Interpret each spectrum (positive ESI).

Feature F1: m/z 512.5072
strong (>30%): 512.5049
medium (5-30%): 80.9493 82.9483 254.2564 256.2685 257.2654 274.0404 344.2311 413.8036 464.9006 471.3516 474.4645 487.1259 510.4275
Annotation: Ion formula probably C32H66NO3+. This scan alone may not settle the call. RT 6.7 min.

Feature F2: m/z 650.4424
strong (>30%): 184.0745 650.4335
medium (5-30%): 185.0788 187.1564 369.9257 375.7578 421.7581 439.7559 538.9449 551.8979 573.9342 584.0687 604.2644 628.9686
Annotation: A weak lead: PC 25:1;O, C33H64NO9P, [M+H]+. RT 4.9 min.

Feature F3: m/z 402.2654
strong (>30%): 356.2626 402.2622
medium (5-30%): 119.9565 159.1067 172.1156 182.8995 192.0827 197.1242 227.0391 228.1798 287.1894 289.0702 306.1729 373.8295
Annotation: Precursor loses CH2O2 to 356.2626. Ranked ion formulas (unconfirmed): C21H40NO4S+, score 0.12. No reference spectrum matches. RT 4.6 min.

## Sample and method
Species: Homo sapiens
Acquired on: maXis
Preparation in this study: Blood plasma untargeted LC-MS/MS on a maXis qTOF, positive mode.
Material: blood plasma
Treatment: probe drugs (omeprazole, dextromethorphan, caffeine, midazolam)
Time: 060 min after dosing
Clinical group: after antibiotics
Method: LC-MS/MS positive mode maXis
Study: INN - Drug Metabolism Blood
MassIVE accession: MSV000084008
